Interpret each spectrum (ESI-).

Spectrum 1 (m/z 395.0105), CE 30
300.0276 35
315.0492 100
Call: Ion C16H11O10S-, likely [M-H]- of C16H12O10S; structure open. Estimated probability 0.99. RT 5.6 min.
Peak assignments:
- 315.0492 C16H11O7-
- 300.0276 C15H8O7-•
Structure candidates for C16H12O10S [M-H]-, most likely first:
- Persicarin, COc1cc(-c2oc3cc(O)cc(O)c3c(=O)c2OS(=O)(=O)O)ccc1O: 0.18
- COc1cc(-c2oc3cc(O)cc(OS(=O)(=O)O)c3c(=O)c2O)ccc1O: 0.07
- Tamarixetin 3-O-sulfate, COc1ccc(-c2oc3cc(O)cc(O)c3c(=O)c2OS(=O)(=O)O)cc1O: 0.03
- something else: 0.72

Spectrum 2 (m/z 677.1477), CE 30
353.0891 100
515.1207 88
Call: [M-H]- of C34H30O15; probably 3,4,5-tricaffeoylquinic acid, O=C(C=Cc1ccc(O)c(O)c1)OC1CC(O)(C(=O)O)CC(OC(=O)C=Cc2ccc(O)c(O)c2)C1OC(=O)C=Cc1ccc(O)c(O)c1 or a near isomer. Estimated probability 0.83. RT 5.8 min.
Peak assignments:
- 515.1207 C25H23O12-
- 353.0891 C16H17O9-
Structure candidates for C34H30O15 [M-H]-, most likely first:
- 3,4,5-tricaffeoylquinic acid, O=C(C=Cc1ccc(O)c(O)c1)OC1CC(O)(C(=O)O)CC(OC(=O)C=Cc2ccc(O)c(O)c2)C1OC(=O)C=Cc1ccc(O)c(O)c1: 0.34
- 1,3,5-Tricaffeoylquinic acid, O=C(C=Cc1ccc(O)c(O)c1)OC1CC(OC(=O)C=Cc2ccc(O)c(O)c2)(C(=O)O)CC(OC(=O)C=Cc2ccc(O)c(O)c2)C1O: 0.18
- O=C(C=Cc1ccc(O)c(O)c1)OC1CC(OC(=O)C=Cc2ccc(O)c(O)c2)(C(=O)O)CC(O)C1OC(=O)C=Cc1ccc(O)c(O)c1: 0.05
- O=C(C=Cc1ccc(O)c(O)c1)OC1CCC(O)(C(=O)O)C(OC(=O)C=Cc2ccc(O)c(O)c2)C1OC(=O)C=Cc1ccc(O)c(O)c1: 0.05
- something else: 0.38

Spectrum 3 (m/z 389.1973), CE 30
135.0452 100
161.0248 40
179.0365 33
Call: Tentative composition C22H29O6-. Estimated probability 0.53. RT 6.0 min.
Peak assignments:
- 161.0248 C9H5O3-
- 135.0452 C8H7O2-

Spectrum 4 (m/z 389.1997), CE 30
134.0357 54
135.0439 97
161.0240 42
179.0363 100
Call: Tentative composition C22H29O6-. A better scan would help confirm this. RT 6.0 min.

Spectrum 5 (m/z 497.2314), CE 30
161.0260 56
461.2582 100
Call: Tentative composition C26H38ClO7-. This ion alone may not settle the call. RT 6.1 min.

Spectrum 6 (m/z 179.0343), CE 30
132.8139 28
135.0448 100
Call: Tentative composition C9H7O4-. May be an in-source fragment. Estimated probability 0.60. RT 6.1 min.
Peak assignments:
- 135.0448 C8H7O2-

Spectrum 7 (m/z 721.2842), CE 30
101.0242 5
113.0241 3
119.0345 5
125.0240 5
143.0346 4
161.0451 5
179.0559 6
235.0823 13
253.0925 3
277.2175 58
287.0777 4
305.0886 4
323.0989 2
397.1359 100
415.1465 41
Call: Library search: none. Formula candidates: C32H50O16P- (score 0.58, explains 98%); C39H45O13- (score 0.09, explains 98%). If right, neutral C32H51O16P, [M-H]-. Under C32H50O16P-: fragments: 415.1465 C15H27O13-, 397.1359 C15H25O12-, 287.0777 C12H15O8-, 277.2175 C18H29O2-, 235.0823 C9H15O7-, 179.0559 C6H11O6-, 161.0451 C6H9O5-, 125.0240 C6H5O3-, 119.0345 C4H7O4-, 101.0242 C4H5O3-. The spectrum may be mixed. RT 6.3 min.

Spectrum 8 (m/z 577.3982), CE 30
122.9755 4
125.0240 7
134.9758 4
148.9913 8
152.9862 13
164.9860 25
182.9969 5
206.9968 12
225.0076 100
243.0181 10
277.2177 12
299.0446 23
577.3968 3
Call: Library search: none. Formula candidates: C24H58N4O9P- (score 0.24, explains 100%). The spectrum may be mixed. RT 6.4 min.

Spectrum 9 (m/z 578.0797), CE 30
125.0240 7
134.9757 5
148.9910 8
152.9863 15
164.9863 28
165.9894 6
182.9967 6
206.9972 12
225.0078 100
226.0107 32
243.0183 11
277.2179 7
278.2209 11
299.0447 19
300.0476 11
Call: Reads as multiply charged ion. This ion alone may not settle the call. Estimated probability 0.90. The spectrum may be mixed. RT 6.5 min.

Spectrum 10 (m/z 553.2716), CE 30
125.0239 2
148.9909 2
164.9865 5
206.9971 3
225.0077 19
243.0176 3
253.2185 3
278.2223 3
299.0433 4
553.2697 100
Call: [M-H]- of C25H46O11S; a weak lead is CCCCCCC=CCCCCCCCC(=O)OC(CO)COC1OC(CS(=O)(=O)O)C(O)C(O)C1O or something close to it. A better scan would help confirm this. Estimated probability 0.51. RT 6.5 min.
Peak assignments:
- 553.2697 C25H45O11S- (precursor)
- 299.0433 C9H15O9S-
- 243.0176 C6H11O8S-
- 225.0077 C6H9O7S-
- 206.9971 C6H7O6S-
- 164.9865 C4H5O5S-
- 148.9909 C4H5O4S-
- 125.0239 C6H5O3-

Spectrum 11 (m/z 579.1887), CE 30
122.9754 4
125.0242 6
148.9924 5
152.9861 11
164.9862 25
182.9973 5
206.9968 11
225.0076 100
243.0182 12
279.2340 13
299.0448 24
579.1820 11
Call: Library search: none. Formula candidates: C23H37N2O11P2- (score 0.12, explains 100%). The spectrum may be mixed. RT 6.8 min.

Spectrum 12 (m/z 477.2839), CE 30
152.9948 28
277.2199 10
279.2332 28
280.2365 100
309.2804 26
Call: The ion is C23H43NO7P-. The selected precursor is its M+1 isotope peak. RT 6.8 min.

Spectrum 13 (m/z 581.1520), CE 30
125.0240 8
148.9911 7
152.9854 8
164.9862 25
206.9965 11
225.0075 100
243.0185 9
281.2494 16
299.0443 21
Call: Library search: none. Formula candidates: C18H35N2O15P2- (score 0.42, explains 100%). The spectrum may be mixed. RT 7.2 min.

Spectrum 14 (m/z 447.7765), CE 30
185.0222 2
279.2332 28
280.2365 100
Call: Reads as multiply charged ion. This ion alone may not settle the call. Estimated probability 0.90. The spectrum may be mixed. RT 7.4 min.

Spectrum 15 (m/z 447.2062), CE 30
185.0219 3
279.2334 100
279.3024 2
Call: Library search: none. Formula candidates: C21H37O6P2- (score 0.25, explains 85%). The spectrum may be mixed. RT 7.4 min.

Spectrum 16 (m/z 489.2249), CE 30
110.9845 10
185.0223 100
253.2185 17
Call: Ion C21H39NaO9P-, likely [M-H+HCOONa]- of C20H39O7P; structure open. Likely class: Glycerophospholipids. This ion alone may not settle the call. Estimated probability 0.89. RT 7.4 min.

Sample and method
Species: Ipomoea batatas
Acquired on: Shimadzu LCMS-9030
Preparation in this study: Leaves ground in liquid nitrogen, extracted with 80% ice-cold methanol, sonicated, centrifuged, filtered (0.22 µm). Reversed-phase C18 UHPLC, Shimadzu LCMS-9030 qTOF, negative mode.
Study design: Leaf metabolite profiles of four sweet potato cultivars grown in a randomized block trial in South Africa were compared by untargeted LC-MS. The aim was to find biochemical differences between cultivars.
Sample metadata: extract: 80% methanol; material: leaves; method: reversed-phase C18, negative mode, Shimadzu LCMS-9030 qTOF; strain: Atacama
Study: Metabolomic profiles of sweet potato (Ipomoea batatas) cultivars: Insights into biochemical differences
